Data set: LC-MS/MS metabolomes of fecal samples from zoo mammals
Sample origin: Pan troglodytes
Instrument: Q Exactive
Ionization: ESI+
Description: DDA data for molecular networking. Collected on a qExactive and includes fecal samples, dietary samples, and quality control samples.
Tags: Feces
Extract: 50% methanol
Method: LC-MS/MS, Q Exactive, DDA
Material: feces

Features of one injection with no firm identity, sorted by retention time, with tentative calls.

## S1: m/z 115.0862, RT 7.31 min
- 56.050 3 <C3H6N+ (C2H5NO lost)>
- 58.065 21 <C3H8N+ (C2H3NO lost)>
- 87.092 15 <C4H11N2+ (CO lost)>
- 115.087 100 <C5H11N2O+ precursor>
Annotation: C5H11N2O+; most likely C5H10N2O as [M+H]+. No structure assigned. Estimated probability 0.90.
Ranked candidates for C5H10N2O [M+H]+: 1,3-Dimethyl-2-imidazolidinone, CN1CCN(C)C1=O, p=0.34 | 1-methylpiperazin-2-one, CN1CCNCC1=O, p=0.07 | something else, p=0.59

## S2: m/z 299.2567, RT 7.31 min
- 57.070 50 <C4H9+>
- 69.070 50 <C5H9+>
- 71.086 32 <C5H11+>
- 83.085 46 <C6H11+>
- 85.101 33 <C6H13+>
- 95.085 42 <C7H11+>
- 97.101 33 <C7H13+>
- 189.016 73
- 203.069 47
- 299.258 100 <C18H35O3+ precursor>
Annotation: Composition C18H35O3+; not identified further. Estimated probability 0.97.

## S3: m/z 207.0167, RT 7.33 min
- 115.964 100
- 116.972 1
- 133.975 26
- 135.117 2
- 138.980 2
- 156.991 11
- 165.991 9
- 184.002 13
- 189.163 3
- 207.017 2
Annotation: Reads as inorganic or metal-containing ion. Estimated probability 0.80.

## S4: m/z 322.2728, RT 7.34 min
- 62.060 100 <C2H8NO+>
- 81.070 10 <C6H9+>
- 93.070 6 <C7H9+>
- 95.085 14 <C7H11+>
- 107.085 5 <C8H11+>
- 109.101 6 <C8H13+>
- 121.101 6 <C9H13+>
- 135.117 6 <C10H15+ (C10H21NO2 lost)>
- 262.253 13 <C18H32N+ (C2H4O2 lost)>
- 304.263 5 <C20H34NO+ (H2O lost)>
Annotation: A weak lead: NAE 18:3, C20H35NO2, [M+H]+. Estimated probability 0.97.

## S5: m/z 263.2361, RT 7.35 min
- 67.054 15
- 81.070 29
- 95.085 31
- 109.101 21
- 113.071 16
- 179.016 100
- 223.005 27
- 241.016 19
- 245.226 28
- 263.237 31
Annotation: Composition C18H31O+; not identified further.

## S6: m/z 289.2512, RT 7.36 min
- 81.070 20 <C6H9+>
- 95.086 23 <C7H11+ (C13H22O lost)>
- 109.101 19 <C8H13+ (C12H20O lost)>
- 135.117 17 <C10H15+ (C10H18O lost)>
- 149.132 18 <C11H17+ (C9H16O lost)>
- 161.132 18 <C12H17+ (C8H16O lost)>
- 206.982 62
- 224.992 100
- 271.241 25 <C20H31+ (H2O lost)>
- 289.252 54 <C20H33O+ precursor>
Annotation: Composition C20H33O+; not identified further. Estimated probability 1.00.

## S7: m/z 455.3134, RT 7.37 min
- 95.086 12 <C7H11+>
- 107.086 16 <C8H11+>
- 177.164 25 <C13H21+>
- 187.148 12 <C14H19+>
- 189.164 21 <C14H21+>
- 203.179 33 <C15H23+>
- 205.159 100 <C14H21O+>
- 282.279 11
- 409.346 13
- 455.313 16 <C29H43O4+ precursor>
Annotation: Composition C29H43O4+; not identified further. This scan alone may not settle the call. Estimated probability 0.97.

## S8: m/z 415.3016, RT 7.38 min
- 97.101 12 <C7H13+>
- 115.037 35 <C3H8NaO3+>
- 119.086 31 <C9H11+>
- 133.101 12 <C10H13+>
- 147.117 12 <C11H15+>
- 199.149 20 <C15H19+>
- 255.211 94
- 273.221 82 <C19H29O+ (C2H15NaO5 lost)>
- 397.309 100
- 415.303 76 <C21H44NaO6+ precursor>
Annotation: Ion formula probably C21H44NaO6+. This scan alone may not settle the call. Estimated probability 0.77.

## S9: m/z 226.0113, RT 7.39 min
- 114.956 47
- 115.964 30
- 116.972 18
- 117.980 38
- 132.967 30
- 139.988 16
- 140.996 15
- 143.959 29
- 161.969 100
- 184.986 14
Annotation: Reads as inorganic or metal-containing ion. Estimated probability 0.80.

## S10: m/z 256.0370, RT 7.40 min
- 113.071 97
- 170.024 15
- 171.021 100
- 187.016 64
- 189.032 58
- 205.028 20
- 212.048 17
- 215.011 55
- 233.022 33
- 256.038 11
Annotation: Losses from the precursor: CO2 to 212.048. Low-mass fragments fit 113.071 C5H9N2O+.

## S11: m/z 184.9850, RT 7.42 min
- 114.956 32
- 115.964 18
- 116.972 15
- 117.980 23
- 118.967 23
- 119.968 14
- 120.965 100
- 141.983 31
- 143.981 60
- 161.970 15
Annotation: Reads as inorganic or metal-containing ion. Estimated probability 0.80.

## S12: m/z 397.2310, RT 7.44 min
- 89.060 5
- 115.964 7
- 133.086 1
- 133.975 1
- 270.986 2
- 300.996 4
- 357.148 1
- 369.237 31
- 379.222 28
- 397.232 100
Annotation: Losses from the precursor: H2O to 379.222, CO to 369.237. Tentative formulas, best first: C20H33N2O6+, score 0.84. The first would be C20H32N2O6 as [M+H]+. Under C20H33N2O6+: peaks explained: 379.222 C20H31N2O5+, 369.237 C19H33N2O5+, 133.086 C6H13O3+, 89.060 C4H9O2+.

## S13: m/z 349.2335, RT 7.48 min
- 90.977 15
- 97.065 4 <C6H9O+>
- 121.101 5 <C9H13+>
- 123.080 15 <C8H11O+>
- 179.143 73 <C12H19O+ (C7H15NaO3 lost)>
- 261.886 4
- 293.211 17 <C18H29O3+ (CH5NaO lost)>
- 317.247 7
- 331.262 7
- 349.234 100 <C19H34NaO4+ precursor>
Annotation: Ion formula probably C19H34NaO4+. Another ion of the same compound would help confirm this. Estimated probability 0.82.

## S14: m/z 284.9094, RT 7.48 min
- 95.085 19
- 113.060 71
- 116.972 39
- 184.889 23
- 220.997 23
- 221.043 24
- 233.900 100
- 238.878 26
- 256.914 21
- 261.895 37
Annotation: Reads as inorganic or metal-containing ion. Estimated probability 0.80.

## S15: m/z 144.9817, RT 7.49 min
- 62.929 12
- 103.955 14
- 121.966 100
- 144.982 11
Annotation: Reads as inorganic or metal-containing ion. Estimated probability 0.80.

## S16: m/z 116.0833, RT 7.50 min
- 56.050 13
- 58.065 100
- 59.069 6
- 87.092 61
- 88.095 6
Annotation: Low-mass fragments fit 58.065 C3H8N+, 56.050 C3H6N+.

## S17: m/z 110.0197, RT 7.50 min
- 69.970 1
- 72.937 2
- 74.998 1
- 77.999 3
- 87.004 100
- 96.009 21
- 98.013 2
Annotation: Probably not a sample metabolite as such: magnesium adduct ion, MgC2H4N3O+. Estimated probability 0.92.

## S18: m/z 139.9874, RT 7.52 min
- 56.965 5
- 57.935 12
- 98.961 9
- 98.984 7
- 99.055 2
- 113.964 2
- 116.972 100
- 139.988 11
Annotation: Reads as inorganic or metal-containing ion. Estimated probability 0.80.

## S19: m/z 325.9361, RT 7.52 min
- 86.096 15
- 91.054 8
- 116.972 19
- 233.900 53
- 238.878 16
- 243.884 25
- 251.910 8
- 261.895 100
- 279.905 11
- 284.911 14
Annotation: Reads as inorganic or metal-containing ion. Estimated probability 0.80.

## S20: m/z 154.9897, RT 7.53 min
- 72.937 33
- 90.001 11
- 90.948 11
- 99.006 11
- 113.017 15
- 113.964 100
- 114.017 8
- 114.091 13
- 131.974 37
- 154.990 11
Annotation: Probably not a sample metabolite as such: iron adduct ion, FeC4H7N2O+. Estimated probability 0.91.

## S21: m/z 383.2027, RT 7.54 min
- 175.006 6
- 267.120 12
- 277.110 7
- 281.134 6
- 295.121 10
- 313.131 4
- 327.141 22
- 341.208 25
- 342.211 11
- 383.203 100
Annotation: Composition C18H32NaO7+; not identified further.

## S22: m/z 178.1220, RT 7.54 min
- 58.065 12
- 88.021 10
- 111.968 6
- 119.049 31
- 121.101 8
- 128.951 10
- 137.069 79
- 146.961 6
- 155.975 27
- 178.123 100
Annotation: Ion formula probably C11H16NO+.

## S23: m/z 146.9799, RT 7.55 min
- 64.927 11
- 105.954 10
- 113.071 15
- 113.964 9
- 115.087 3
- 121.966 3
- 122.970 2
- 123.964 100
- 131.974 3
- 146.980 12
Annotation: Reads as inorganic or metal-containing ion. Estimated probability 0.80.

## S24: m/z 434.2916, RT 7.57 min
- 120.011 35 <C3H6NO2S+>
- 122.027 45 <C3H8NO2S+>
- 179.037 95 <C6H11O4S+>
- 196.064 47 <C6H14NO4S+>
- 255.210 92 <C19H27+ (C3H17NO5S lost)>
- 256.214 27
- 273.221 100 <C19H29O+ (C3H15NO4S lost)>
- 274.224 30
- 313.273 16 <C19H37O3+ (C3H7NO2S lost)>
- 326.268 27 <C19H36NO3+ (C3H8O2S lost)>
Annotation: [M+H]+ of C22H43NO5S; a weak lead is CCCCCCCCCCCCCCCC(=O)NC(CSCC(O)CO)C(=O)O or something close to it. Estimated probability 0.66.
Ranked candidates for C22H43NO5S [M+H]+: CCCCCCCCCCCCCCCC(=O)NC(CSCC(O)CO)C(=O)O, p=0.66 | CCCCCCCCCCCCCCCC(=O)NC(CSC(CO)CO)C(=O)O, p=0.05 | something else, p=0.29

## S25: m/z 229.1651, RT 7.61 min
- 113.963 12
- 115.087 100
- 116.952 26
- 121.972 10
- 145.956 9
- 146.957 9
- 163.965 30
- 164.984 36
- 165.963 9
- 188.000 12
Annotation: Composition C10H21N4O2+; not identified further.

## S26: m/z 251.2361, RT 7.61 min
- 57.034 28 <C3H5O+ (C14H26 lost)>
- 57.070 27 <C4H9+ (C13H22O lost)>
- 67.054 34 <C5H7+ (C12H24O lost)>
- 81.070 55 <C6H9+ (C11H22O lost)>
- 83.085 22 <C6H11+ (C11H20O lost)>
- 95.086 100 <C7H11+ (C10H20O lost)>
- 109.101 42 <C8H13+ (C9H18O lost)>
- 113.071 56
- 169.159 89 <C11H21O+ (C6H10 lost)>
- 251.237 65 <C17H31O+ precursor>
Annotation: C17H31O+; most likely C17H30O as [M+H]+. No structure assigned. Estimated probability 0.84.
Ranked candidates for C17H30O [M+H]+: CCCCCCCCC(=O)C=CC1CCCCC1 (in silico), p=0.11 | something else, p=0.89

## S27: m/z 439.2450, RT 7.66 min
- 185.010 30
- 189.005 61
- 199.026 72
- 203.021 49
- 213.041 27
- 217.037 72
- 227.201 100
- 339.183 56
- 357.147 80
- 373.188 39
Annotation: Ion formula probably C25H36NaO5+. Another ion of the same compound would help confirm this. Some main peaks are unassigned, so the spectrum may be mixed.

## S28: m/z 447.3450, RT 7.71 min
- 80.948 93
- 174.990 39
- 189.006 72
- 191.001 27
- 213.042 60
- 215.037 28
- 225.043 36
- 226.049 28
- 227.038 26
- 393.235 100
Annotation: Composition C28H47O4+; not identified further. This scan alone may not settle the call. Some main peaks are unassigned, so the spectrum may be mixed.

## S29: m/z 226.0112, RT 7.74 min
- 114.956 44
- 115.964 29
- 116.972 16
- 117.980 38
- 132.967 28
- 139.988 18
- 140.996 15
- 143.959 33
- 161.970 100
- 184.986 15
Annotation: Reads as inorganic or metal-containing ion. Estimated probability 0.80.

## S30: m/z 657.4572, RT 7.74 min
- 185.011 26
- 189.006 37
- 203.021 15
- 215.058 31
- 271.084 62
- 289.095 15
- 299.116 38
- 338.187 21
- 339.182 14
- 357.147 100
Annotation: Tentative formulas, best first: C35H66N2O7P+, score 0.49.

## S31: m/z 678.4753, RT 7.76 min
- 57.070 15 <C4H9+>
- 71.086 36 <C5H11+>
- 85.101 22 <C6H13+>
- 87.044 17 <C4H7O2+>
- 89.060 100 <C4H9O2+>
- 121.065 12 <C8H9O+>
- 133.086 59 <C6H13O3+>
- 165.091 11 <C10H13O2+>
- 247.206 32 <C17H27O+>
- 291.231 28 <C19H31O2+>
Annotation: [M+NH4]+ of C35H64O11; a weak lead is CC(C)CCCCCCc1ccc(OCCOCCOCCOCCOCCOCCOCCOCCOCCOCCO)cc1 or something close to it. Likely class: Phenol ethers. Estimated probability 0.52.
Ranked candidates for C35H64O11 [M+NH4]+: CCCCCCCCCc1ccc(OCCOCCOCCOCCOCCOCCOCCOCCOCCOCCO)cc1, p=0.29 | CCCCCCC(C)(C)c1ccc(OCCOCCOCCOCCOCCOCCOCCOCCOCCOCCO)cc1, p=0.14 | CC(C)C(C)CC(C)(C)c1ccc(OCCOCCOCCOCCOCCOCCOCCOCCOCCOCCO)cc1, p=0.06 | CC(C)CCCCCCc1ccc(OCCOCCOCCOCCOCCOCCOCCOCCOCCOCCO)cc1, p=0.03 | something else, p=0.48

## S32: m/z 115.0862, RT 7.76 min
- 56.050 3 <C3H6N+ (C2H5NO lost)>
- 58.065 22 <C3H8N+ (C2H3NO lost)>
- 87.092 14 <C4H11N2+ (CO lost)>
- 115.087 100 <C5H11N2O+ precursor>
Annotation: C5H11N2O+; most likely C5H10N2O as [M+H]+. No structure assigned. Estimated probability 0.90.
Ranked candidates for C5H10N2O [M+H]+: 1,3-Dimethyl-2-imidazolidinone, CN1CCN(C)C1=O, p=0.34 | 1-methylpiperazin-2-one, CN1CCNCC1=O, p=0.07 | something else, p=0.59

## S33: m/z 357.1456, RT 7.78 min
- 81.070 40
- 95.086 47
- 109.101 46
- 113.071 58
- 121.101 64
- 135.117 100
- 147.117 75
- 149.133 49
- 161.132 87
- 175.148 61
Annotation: Low-mass fragments fit 161.132 C12H17+, 149.133 C11H17+, 147.117 C11H15+, 135.117 C10H15+, 121.101 C9H13+, 113.071 C5H9N2O+, 109.101 C8H13+, 95.086 C7H11+, 81.070 C6H9+.

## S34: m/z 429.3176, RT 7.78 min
- 90.976 2
- 95.085 2 <C7H11+>
- 115.037 38 <C3H8NaO3+>
- 149.096 44 <C10H13O+>
- 150.100 3
- 189.165 2
- 271.207 2
- 305.956 2
- 337.268 2
- 429.318 100 <C22H46NaO6+ precursor>
Annotation: C22H46NaO6+; most likely C22H46O6 as [M+Na]+. No structure assigned. Estimated probability 0.73.
